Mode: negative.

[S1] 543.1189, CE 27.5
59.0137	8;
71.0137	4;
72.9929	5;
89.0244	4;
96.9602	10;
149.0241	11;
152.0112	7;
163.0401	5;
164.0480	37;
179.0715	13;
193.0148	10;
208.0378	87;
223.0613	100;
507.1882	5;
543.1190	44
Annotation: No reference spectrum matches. Formula candidates: C23H27O13S- (score 0.56, explains 94%). If right, neutral C23H28O13S, [M-H]-. Assuming C23H27O13S-: peaks explained: 223.0613 C11H11O5-, 193.0148 C9H5O5-, 179.0715 C10H11O3-, 163.0401 C9H7O3-, 149.0241 C8H5O3-, 96.9602 HO4S-, 89.0244 C3H5O3-, 72.9929 C2HO3-, 71.0137 C3H3O2-, 59.0137 C2H3O2-.

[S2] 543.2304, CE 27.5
59.0138	42 = C2H3O2-;
71.0138	21 = C3H3O2-;
89.0244	44 = C3H5O3-;
101.0245	19 = C4H5O3-;
113.0245	15 = C5H5O3-;
119.0350	16 = C4H7O4-;
279.1088	100 = C11H19O8-
Annotation: Best ion formula, uncertain: C22H39O15-. (p = 0.82).

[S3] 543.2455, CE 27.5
59.0138	32 = C2H3O2-;
71.0138	23 = C3H3O2-;
73.0295	8 = C3H5O2-;
85.0295	9 = C4H5O2-;
101.0243	15 = C4H5O3-;
113.0245	13 = C5H5O3-;
153.0924	7 = C9H13O2-;
161.0454	48 = C6H9O5-;
205.1234	100 = C13H17O2-;
367.1754	5 = C19H27O7-;
543.2471	5 = C26H39O12- precursor
Annotation: Best ion formula, uncertain: C26H39O12-. (p = 0.88).

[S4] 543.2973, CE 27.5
59.0138	100 = C2H3O2-
Annotation: Best ion formula, uncertain: C32H39N4O4-. (p = 0.60).

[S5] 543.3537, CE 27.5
59.0138	28 = C2H3O2-;
71.0138	11 = C3H3O2-;
75.0086	8 = C2H3O3-;
138.1388	4;
174.1728	5;
225.2234	5 = C15H29O-;
271.2296	7;
281.2489	62 = C18H33O2-;
283.1565	4 = C15H23O5-;
295.2646	100 = C19H35O2-;
323.2592	25 = C20H35O3-;
543.3557	63 = C29H51O9- precursor
Annotation: Best ion formula, uncertain: C29H51O9-. (p = 0.81).

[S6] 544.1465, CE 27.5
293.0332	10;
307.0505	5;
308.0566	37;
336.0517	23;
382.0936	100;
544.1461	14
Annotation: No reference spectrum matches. Formula candidates: C18H32N3O12P2- (score 0.42, explains 100%). Mass differences fit C6H10O5 to 382.0936.

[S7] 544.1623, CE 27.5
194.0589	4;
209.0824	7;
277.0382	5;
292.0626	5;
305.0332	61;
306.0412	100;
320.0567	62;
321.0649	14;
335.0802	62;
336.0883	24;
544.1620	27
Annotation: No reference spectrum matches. Formula candidates: C30H26NO9- (score 0.78, explains 98%). If right, neutral C30H27NO9, [M-H]-. Assuming C30H26NO9-: fragment formulas: 336.0883 C19H14NO5-, 320.0567 C18H10NO5-, 292.0626 C17H10NO4-, 209.0824 C11H13O4-.

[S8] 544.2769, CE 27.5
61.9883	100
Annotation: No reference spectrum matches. Formula candidates: C26H42NO11- (score 0.86, explains 81%).

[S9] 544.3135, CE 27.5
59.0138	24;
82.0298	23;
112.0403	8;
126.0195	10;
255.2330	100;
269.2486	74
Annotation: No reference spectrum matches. Formula candidates: C27H46NO10- (score 0.86, explains 83%). Assuming C27H46NO10-: assigned ions: 269.2486 C17H33O2-, 255.2330 C16H31O2-, 126.0195 C5H4NO3-, 112.0403 C5H6NO2-, 82.0298 C4H4NO-, 59.0138 C2H3O2-.

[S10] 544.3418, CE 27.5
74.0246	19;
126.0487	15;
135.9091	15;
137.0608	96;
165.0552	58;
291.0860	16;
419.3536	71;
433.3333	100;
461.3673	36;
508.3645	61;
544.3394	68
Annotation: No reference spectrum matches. No confident formula. Mass differences fit HCl to 508.3645. By mass alone: 74.0246 C2H4NO2-.

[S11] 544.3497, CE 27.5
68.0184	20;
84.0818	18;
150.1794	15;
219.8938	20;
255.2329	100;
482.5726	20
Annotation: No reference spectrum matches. Formula candidates: C28H50NO9- (score 0.48, explains 45%). By mass alone: 84.0818 C5H10N-.

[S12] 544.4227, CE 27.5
52.0177	2;
95.0504	5 = C6H7O-;
109.0660	6 = C7H9O-;
145.0512	9 = C6H9O4-;
229.1904	2;
309.3171	27 = C21H41O-;
354.3364	2;
355.3226	16 = C22H43O3-;
519.5952	3;
544.4243	100 = C30H58NO7- precursor
Annotation: Best ion formula, uncertain: C30H58NO7-. (p = 0.73).

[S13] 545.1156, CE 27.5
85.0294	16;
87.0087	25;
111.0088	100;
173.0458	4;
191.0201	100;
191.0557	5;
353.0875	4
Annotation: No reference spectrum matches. Formula candidates: C22H25O16- (score 0.84, explains 100%); C23H29O11S2- (score 0.14, explains 100%). If right, neutral C22H26O16, [M-H]-. Assuming C22H25O16-: assigned ions: 353.0875 C16H17O9-, 191.0557 C7H11O6-, 191.0201 C6H7O7-, 173.0458 C7H9O5-, 111.0088 C5H3O3-, 87.0087 C3H3O3-, 85.0294 C4H5O2-.

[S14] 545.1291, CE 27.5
59.0138	5 = C2H3O2-;
71.0138	6 = C3H3O2-;
78.9591	21 = O3P-;
89.0244	14 = C3H5O3-;
96.9600	28;
96.9696	50 = H2O4P-;
99.0087	30 = C4H3O3-;
101.0247	5 = C4H5O3-;
113.0244	11 = C5H5O3-;
135.0453	15 = C8H7O2-;
149.0460	6 = C5H9O5-;
191.0570	10;
315.1094	11;
447.1514	100 = C20H23N4O8-;
545.1301	6 = C20H26N4O12P- precursor
Annotation: Best ion formula, uncertain: C20H26N4O12P-. (p = 0.51).

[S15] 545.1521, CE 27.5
135.0452	4 = C8H7O2-;
173.0454	11 = C7H9O5-;
179.0351	8 = C9H7O4-;
191.0563	100 = C7H11O6-;
353.0881	33 = C16H17O9-
Annotation: Best ion formula, uncertain: C23H29O15-. (p = 0.60).

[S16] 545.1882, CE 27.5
59.0139	4 = C2H3O2-;
75.0087	9 = C2H3O3-;
101.0247	5 = C4H5O3-;
164.0480	10 = C9H8O3-•;
173.0457	10 = C7H9O5-;
190.0276	34 = C10H6O4-•;
191.0564	13 = C7H11O6-;
205.0508	70 = C11H9O4-;
294.0371	9;
308.0557	18;
309.0604	29;
336.0509	10;
337.0568	17 = C15H13O9-;
382.0948	31;
383.0971	100 = C17H19O10-;
469.1718	65 = C22H29O11-
Annotation: C24H33O14-; most likely C24H34O14 as [M-H]-. No structure assigned. (p = 0.84).

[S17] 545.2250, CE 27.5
59.0138	16 = C2H3O2-;
71.0138	9 = C3H3O2-;
72.9930	2 = C2HO3-;
85.0293	1 = C4H5O2-;
89.0242	6 = C3H5O3-;
99.0088	7 = C4H3O3-;
101.0244	6 = C4H5O3-;
113.0244	6 = C5H5O3-;
119.0347	2 = C4H7O4-;
161.0459	4 = C6H9O5-;
171.1180	6 = C13H15-;
189.1283	3 = C13H17O-;
221.1181	1 = C13H17O3-;
251.1293	4 = C14H19O4-;
387.2034	5 = C19H31O8-;
413.1823	29 = C20H29O9-;
545.2241	100 = C25H37O13- precursor
Annotation: C25H37O13-; most likely C25H38O13 as [M-H]-. No structure assigned. (p = 0.72).

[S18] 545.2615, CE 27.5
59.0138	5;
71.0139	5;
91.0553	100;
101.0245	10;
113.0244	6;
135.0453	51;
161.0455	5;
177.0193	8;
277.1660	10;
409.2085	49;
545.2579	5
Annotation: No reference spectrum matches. Formula candidates: C26H41O12- (score 0.72, explains 100%); C27H37N4O8- (score 0.08, explains 98%). Assuming C26H41O12-: fragment formulas: 409.2085 C18H33O10-, 277.1660 C13H25O6-, 177.0193 C9H5O4-, 161.0455 C6H9O5-, 135.0453 C8H7O2-, 113.0244 C5H5O3-, 101.0245 C4H5O3-, 91.0553 C7H7-, 71.0139 C3H3O2-, 59.0138 C2H3O2-.

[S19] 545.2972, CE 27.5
59.0138	12 = C2H3O2-;
71.0137	8 = C3H3O2-;
72.9931	3 = C2HO3-;
75.0087	10 = C2H3O3-;
85.0295	13 = C4H5O2-;
89.0244	3 = C3H5O3-;
95.0137	2 = C5H3O2-;
99.0087	6 = C4H3O3-;
113.0245	14 = C5H5O3-;
195.1393	18 = C12H19O2-;
249.0608	6 = C9H13O8-;
277.2176	15 = C18H29O2-;
295.2280	43 = C18H31O3-;
545.2967	100 = C27H45O11- precursor
Annotation: C27H45O11-; most likely C27H46O11 as [M-H]-. No structure assigned. (p = 0.86).

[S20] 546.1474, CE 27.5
113.0244	100 = C5H5O3-;
432.1154	6 = C17H22NO12-;
546.1473	11 = C22H28NO15- precursor
Annotation: Best ion formula, uncertain: C22H28NO15-. (p = 0.52).

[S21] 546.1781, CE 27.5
61.9883	6;
176.0487	5;
191.0705	4;
194.0587	20 = C10H10O4-•;
209.0820	40 = C11H13O4-;
306.0403	11;
307.0489	55 = C17H9NO5-•;
308.0569	100 = C17H10NO5-;
322.0727	72 = C18H12NO5-;
323.0803	39 = C18H13NO5-•;
336.0880	37 = C19H14NO5-;
337.0958	50 = C19H15NO5-•;
338.1036	33 = C19H16NO5-;
546.1784	27 = C30H28NO9- precursor
Annotation: Best ion formula, uncertain: C30H28NO9-. (p = 0.53).
Chance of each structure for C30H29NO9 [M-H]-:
COC(=O)C(Cc1ccc(O)c(O)c1)NC(=O)C=Cc1ccc(OC)c2oc(-c3ccc(OC)c(OC)c3)cc12 36%
none of these 64%

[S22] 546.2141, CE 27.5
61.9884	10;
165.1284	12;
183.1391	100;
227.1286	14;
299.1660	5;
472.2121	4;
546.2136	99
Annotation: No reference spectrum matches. No confident formula. By mass alone: 165.1284 C11H17O-.

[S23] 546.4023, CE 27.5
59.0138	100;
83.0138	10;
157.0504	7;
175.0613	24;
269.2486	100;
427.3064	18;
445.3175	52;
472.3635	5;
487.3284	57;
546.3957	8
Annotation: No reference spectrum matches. Formula candidates: C29H56NO8- (score 0.63, explains 98%). Assuming C29H56NO8-: main product ions: 487.3284 C26H47O8-, 472.3635 C26H50NO6-, 445.3175 C24H45O7-, 427.3064 C24H43O6-, 269.2486 C17H33O2-, 175.0613 C7H11O5-, 157.0504 C7H9O4-, 83.0138 C4H3O2-, 59.0138 C2H3O2-. Mass differences fit C3H9N to 487.3284.

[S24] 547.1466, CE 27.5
135.0453	100 = C8H7O2-;
179.0351	95 = C9H7O4-;
181.0510	5 = C9H9O4-;
190.0275	4;
193.0500	5 = C10H9O4-;
205.0510	7 = C11H9O4-;
367.1039	5 = C17H19O9-;
547.1470	19 = C26H27O13- precursor
Annotation: Best ion formula, uncertain: C26H27O13-. (p = 0.51).

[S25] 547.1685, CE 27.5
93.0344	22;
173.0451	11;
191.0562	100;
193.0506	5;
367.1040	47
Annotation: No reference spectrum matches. Formula candidates: C23H31O15- (score 0.61, explains 83%). Assuming C23H31O15-: main product ions: 367.1040 C17H19O9-, 193.0506 C10H9O4-, 191.0562 C7H11O6-, 173.0451 C7H9O5-, 93.0344 C6H5O-. Mass differences fit C6H12O6 to 367.1040.

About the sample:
Organism listed for the study: Coptis chinensis
MS platform: Q Exactive
Dataset: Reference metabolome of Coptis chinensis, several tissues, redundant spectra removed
